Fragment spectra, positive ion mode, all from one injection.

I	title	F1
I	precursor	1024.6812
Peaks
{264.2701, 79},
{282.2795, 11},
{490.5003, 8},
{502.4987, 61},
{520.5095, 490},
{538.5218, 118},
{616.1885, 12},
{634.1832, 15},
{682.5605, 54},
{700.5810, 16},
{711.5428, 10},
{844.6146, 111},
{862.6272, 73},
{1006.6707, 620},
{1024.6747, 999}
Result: [M+H]+ of C52H97NO18; a weak lead is iGb3Cer d18:1/16:0, CCCCCCCCCCCCCC=CC(O)C(COC1OC(CO)C(OC2OC(CO)C(O)C(OC3OC(CO)C(O)C(O)C3O)C2O)C(O)C1O)NC(=O)CCCCCCCCCCCCCCC or something close to it. Class: Sphingolipids. (p = 0.53). Elutes at 340 s.
Peak assignments: 264.2701: C18H34N+ | 502.4987: C34H64NO+ | 682.5605: C40H76NO7+ | 844.6146: C46H86NO12+ (loss of C6H12O6) | 862.6272: C46H88NO13+ (loss of C6H10O5) | 1006.6707: C52H96NO17+ (loss of H2O) | 1024.6747: C52H98NO18+ (precursor)
Candidates for C52H97NO18 [M+H]+, with the chance of each: CCCCCCCCCCCCCC=CC(O)C(COC1OC(CO)C(OC2OC(CO)C(OC3OC(CO)C(O)C(O)C3O)C(O)C2O)C(O)C1O)NC(=O)CCCCCCCCCCCCCCC (0.27) | iGb3Cer d18:1/16:0, CCCCCCCCCCCCCC=CC(O)C(COC1OC(CO)C(OC2OC(CO)C(O)C(OC3OC(CO)C(O)C(O)C3O)C2O)C(O)C1O)NC(=O)CCCCCCCCCCCCCCC (0.07) | CCCCCCCCCCCCCC=CC(O)C(COC1OC(COC2OC(COC3OC(CO)C(O)C(O)C3O)C(O)C(O)C2O)C(O)C(O)C1O)NC(=O)CCCCCCCCCCCCCCC (0.04) | something else (0.62)

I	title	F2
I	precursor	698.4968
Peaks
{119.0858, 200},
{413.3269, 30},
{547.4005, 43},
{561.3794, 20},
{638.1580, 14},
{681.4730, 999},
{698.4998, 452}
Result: Best ion formula, uncertain: C42H68NO7+. (p = 0.58). Elutes at 366 s.
Peak assignments: 119.0858: C9H11+ | 547.4005: C33H55O6+ (loss of C9H13NO) | 681.4730: C42H65O7+ (loss of NH3) | 698.4998: C42H68NO7+ (precursor)
Candidates for C42H64O7 [M+NH4]+, with the chance of each: CCCCCCCCCCCCCCCCCC(=O)OCC(O)C1OC(c2ccc(C)c(C)c2)OC2COC(c3ccc(C)c(C)c3)OC21 (0.14) | something else (0.86)

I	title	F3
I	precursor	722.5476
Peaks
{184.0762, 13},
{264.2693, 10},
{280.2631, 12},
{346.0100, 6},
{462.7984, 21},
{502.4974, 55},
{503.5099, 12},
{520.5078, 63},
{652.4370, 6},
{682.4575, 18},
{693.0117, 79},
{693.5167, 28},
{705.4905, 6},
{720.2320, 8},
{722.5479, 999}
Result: Best ion formula, uncertain: C40H78NNaO6P+. This ion alone may not settle the call. (p = 0.75). Elutes at 356 s.
Peak assignments: 184.0762: C12H10NO+ | 264.2693: C18H34N+ | 722.5479: C40H78NNaO6P+ (precursor)

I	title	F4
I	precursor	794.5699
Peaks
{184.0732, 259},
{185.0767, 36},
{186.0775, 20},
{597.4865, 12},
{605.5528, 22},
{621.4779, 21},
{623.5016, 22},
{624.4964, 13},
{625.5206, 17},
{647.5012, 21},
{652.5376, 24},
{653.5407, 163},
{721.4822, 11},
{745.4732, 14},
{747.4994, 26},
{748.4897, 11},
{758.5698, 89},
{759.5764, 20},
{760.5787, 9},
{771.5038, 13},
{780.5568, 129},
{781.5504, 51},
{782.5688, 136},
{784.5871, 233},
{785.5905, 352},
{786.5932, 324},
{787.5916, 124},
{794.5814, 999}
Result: Ion formula C45H81NO8P+; adduct and structure open. Elutes at 392 s.

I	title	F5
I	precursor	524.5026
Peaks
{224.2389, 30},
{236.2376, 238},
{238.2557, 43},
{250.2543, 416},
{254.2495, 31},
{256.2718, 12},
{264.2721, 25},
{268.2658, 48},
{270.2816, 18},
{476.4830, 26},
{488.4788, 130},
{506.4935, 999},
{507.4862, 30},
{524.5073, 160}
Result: Tentatively the lipid Cer 33:1;O2 (C33H65NO3, [M+H]+). (p = 0.52). Elutes at 391 s.
Peak assignments: 236.2376: C16H30N+ | 250.2543: C17H32N+ | 506.4935: C33H64NO2+ (loss of H2O) | 524.5073: C33H66NO3+ (precursor)

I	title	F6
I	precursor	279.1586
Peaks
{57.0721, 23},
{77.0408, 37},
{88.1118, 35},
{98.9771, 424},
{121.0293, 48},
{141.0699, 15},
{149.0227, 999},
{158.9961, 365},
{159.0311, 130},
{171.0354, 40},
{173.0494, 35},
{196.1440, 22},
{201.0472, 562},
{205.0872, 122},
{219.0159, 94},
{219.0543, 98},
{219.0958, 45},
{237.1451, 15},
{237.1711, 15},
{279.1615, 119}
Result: Reads as calcium adduct ion (CaC10H27N2O4+). (p = 0.73). Elutes at 353 s.

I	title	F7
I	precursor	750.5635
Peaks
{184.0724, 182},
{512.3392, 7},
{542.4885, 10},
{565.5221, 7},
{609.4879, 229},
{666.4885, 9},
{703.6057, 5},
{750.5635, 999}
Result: Best ion formula, uncertain: C40H81NO9P+. (p = 0.56). Elutes at 357 s.
Peak assignments: 184.0724: C9H12O4+• | 609.4879: C33H70O7P+ (loss of C7H11NO2) | 666.4885: C38H69NO6P+ (loss of C2H12O3) | 750.5635: C40H81NO9P+ (precursor)

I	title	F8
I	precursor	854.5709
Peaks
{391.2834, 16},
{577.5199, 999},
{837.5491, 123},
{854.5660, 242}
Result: Tentatively the lipid PI 34:1 (C43H81O13P, [M+NH4]+). (p = 0.57). Elutes at 340 s.
Peak assignments: 577.5199: C37H69O4+ | 837.5491: C43H82O13P+ (loss of NH3)

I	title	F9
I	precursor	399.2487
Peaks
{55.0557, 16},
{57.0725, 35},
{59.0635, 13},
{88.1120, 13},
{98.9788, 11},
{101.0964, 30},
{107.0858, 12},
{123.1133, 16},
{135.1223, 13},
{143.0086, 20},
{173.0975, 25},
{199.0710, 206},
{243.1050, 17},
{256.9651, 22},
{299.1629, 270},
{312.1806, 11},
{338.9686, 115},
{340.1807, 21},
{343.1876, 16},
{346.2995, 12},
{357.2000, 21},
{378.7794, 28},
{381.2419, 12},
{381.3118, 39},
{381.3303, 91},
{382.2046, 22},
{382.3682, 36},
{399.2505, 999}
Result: Ion formula C18H40O7P+; adduct and structure open. This scan alone may not settle the call. Elutes at 348 s.

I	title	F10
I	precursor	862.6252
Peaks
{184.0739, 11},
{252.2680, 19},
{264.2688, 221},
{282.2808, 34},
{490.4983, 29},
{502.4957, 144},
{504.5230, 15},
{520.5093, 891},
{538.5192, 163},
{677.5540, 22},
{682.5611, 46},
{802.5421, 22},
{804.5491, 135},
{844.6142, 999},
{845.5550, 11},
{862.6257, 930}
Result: Tentatively the lipid Hex2Cer 34:1;O2 (C46H87NO13, [M+H]+). (p = 0.67). Elutes at 352 s.
Peak assignments: 264.2688: C18H34N+ | 520.5093: C34H66NO2+ | 538.5192: C34H68NO3+ | 682.5611: C40H76NO7+ (loss of C6H12O6) | 804.5491: C42H78NO13+ (loss of C4H10) | 844.6142: C46H86NO12+ (loss of H2O) | 862.6257: C46H88NO13+ (precursor)

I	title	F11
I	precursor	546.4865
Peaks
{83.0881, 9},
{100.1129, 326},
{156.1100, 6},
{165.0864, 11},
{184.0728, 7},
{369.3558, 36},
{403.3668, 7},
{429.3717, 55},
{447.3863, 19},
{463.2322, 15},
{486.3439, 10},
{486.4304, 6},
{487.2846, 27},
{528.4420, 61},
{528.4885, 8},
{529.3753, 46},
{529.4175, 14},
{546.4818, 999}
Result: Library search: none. Ranked ion formulas (unconfirmed): C35H64NO3+, score 0.28. Small ions: 100.1129 C6H14N+. Elutes at 345 s.

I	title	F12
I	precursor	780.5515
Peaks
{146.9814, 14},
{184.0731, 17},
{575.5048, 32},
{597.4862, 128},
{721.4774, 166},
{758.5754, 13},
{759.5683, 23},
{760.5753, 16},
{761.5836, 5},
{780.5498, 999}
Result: Likely formula C42H80NO8P ([M+Na]+, ion C42H80NNaO8P+). Class: Glycerophospholipids. (p = 0.78). Elutes at 384 s.
Peak assignments: 146.9814: C2H5NaO4P+ | 721.4774: C39H71NaO8P+ (loss of C3H9N) | 780.5498: C42H80NNaO8P+ (precursor)

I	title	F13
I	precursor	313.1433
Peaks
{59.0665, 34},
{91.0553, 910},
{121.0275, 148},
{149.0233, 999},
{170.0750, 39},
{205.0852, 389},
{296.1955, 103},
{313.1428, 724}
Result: Likely Benzyl butyl phthalate, CCCCOC(=O)c1ccccc1C(=O)OCc1ccccc1 or a close isomer (C19H20O4, [M+H]+). Class: Benzene and substituted derivatives. (p = 0.81). Elutes at 353 s.
Peak assignments: 91.0553: C7H7+ | 149.0233: C8H5O3+ (loss of C11H16O) | 313.1428: C19H21O4+ (precursor)
Candidates for C19H20O4 [M+H]+, with the chance of each: Benzyl butyl phthalate, CCCCOC(=O)c1ccccc1C(=O)OCc1ccccc1 (0.45) | something else (0.55)

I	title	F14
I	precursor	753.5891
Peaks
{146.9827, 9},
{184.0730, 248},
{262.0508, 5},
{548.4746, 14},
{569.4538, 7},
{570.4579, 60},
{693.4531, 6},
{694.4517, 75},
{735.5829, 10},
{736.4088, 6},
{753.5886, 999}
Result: Likely formula C43H81N2O6P ([M+H]+, ion C43H82N2O6P+). (p = 0.82). Elutes at 349 s.
Peak assignments: 184.0730: C5H15NO4P+ | 753.5886: C43H82N2O6P+ (precursor)

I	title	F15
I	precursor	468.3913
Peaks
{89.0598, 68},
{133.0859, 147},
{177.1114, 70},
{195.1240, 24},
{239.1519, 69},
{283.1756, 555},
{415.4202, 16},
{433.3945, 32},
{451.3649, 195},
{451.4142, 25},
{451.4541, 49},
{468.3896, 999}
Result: [M+NH4]+ of C24H50O7; a weak lead is Hexaethylene glycol monododecyl ether, CCCCCCCCCCCCOCCOCCOCCOCCOCCOCCO or something close to it. Class: Organooxygen compounds. (p = 0.51). Elutes at 354 s.
Peak assignments: 195.1240: C8H19O5+ | 283.1756: C12H27O7+ (loss of C12H27N) | 451.3649: C24H51O7+ (loss of NH3) | 468.3896: C24H54NO7+ (precursor)
Candidates for C24H50O7 [M+NH4]+, with the chance of each: Hexaethylene glycol monododecyl ether, CCCCCCCCCCCCOCCOCCOCCOCCOCCOCCO (0.28) | CCCCCCCCCCC(C)OCCOCCOCCOCCOCCOCCO (in silico) (0.04) | CCCCCCCC(CCCC)OCCOCCOCCOCCOCCOCCO (0.03) | something else (0.65)

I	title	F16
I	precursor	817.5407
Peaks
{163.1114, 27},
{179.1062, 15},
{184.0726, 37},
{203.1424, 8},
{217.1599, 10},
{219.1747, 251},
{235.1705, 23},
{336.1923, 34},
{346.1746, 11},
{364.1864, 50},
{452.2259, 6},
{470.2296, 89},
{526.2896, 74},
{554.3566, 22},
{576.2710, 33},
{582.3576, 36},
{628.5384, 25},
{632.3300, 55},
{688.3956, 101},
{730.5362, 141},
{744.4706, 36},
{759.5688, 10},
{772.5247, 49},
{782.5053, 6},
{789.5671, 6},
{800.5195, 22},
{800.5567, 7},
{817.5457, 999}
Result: Best ion formula, uncertain: C48H73N4O7+. (p = 0.59). Elutes at 347 s.
Peak assignments: 163.1114: C11H15O+ | 179.1062: C11H15O2+ | 184.0726: C7H10N3O3+ | 219.1747: C15H23O+ | 235.1705: C15H23O2+ | 336.1923: C17H26N3O4+ | 364.1864: C18H26N3O5+ | 470.2296: C25H32N3O6+ | 526.2896: C29H40N3O6+ | 576.2710: C32H38N3O7+ | 688.3956: C40H54N3O7+ (loss of C8H19N) | 744.4706: C45H64N2O7+• | 772.5247: C47H70N3O6+ (loss of CH3NO) | 800.5195: C48H70N3O7+ (loss of NH3) | 817.5457: C48H73N4O7+ (precursor)

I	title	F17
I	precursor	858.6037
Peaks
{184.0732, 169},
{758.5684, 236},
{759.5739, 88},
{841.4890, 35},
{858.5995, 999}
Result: Likely formula C50H84NO8P ([M+H]+, ion C50H85NO8P+). Class: Glycerophospholipids. (p = 0.89). Elutes at 385 s.
Peak assignments: 184.0732: C5H15NO4P+ | 858.5995: C50H85NO8P+ (precursor)

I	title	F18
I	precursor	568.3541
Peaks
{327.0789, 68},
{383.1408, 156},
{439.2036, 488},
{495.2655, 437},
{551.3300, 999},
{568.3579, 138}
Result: Likely formula C34H47O4P ([M+NH4]+, ion C34H51NO4P+). (p = 0.90). Elutes at 335 s.
Peak assignments: 327.0789: C18H16O4P+ | 383.1408: C22H24O4P+ (loss of C12H27N) | 439.2036: C26H32O4P+ (loss of C8H19N) | 495.2655: C30H40O4P+ (loss of C4H11N) | 551.3300: C34H48O4P+ (loss of NH3) | 568.3579: C34H51NO4P+ (precursor)
Candidates for C34H47O4P [M+NH4]+, with the chance of each: bis(2,4-ditert-butylphenyl) phenyl phosphate, CC(C)(C)c1ccc(OP(=O)(Oc2ccccc2)Oc2ccc(C(C)(C)C)cc2C(C)(C)C)c(C(C)(C)C)c1 (0.22) | CC(C)(C)c1ccc(OP(=O)(Oc2ccc(C(C)(C)C)cc2)Oc2ccc(C(C)(C)C)cc2C(C)(C)C)cc1 (in silico) (0.12) | something else (0.66)

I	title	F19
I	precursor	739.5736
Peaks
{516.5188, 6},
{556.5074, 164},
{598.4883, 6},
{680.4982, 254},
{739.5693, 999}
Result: Likely formula C40H81N2O6P ([M+Na]+, ion C40H81N2NaO6P+). Class: Sphingolipids. (p = 0.88). Elutes at 379 s.
Peak assignments: 680.4982: C37H72NNaO6P+ (loss of C3H9N) | 739.5693: C40H81N2NaO6P+ (precursor)

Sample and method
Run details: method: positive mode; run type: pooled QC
Project: Metabolomics Workbench ST000673 - GNPS - Lipidomics in (SIDS) Sudden Infant Death Syndrome
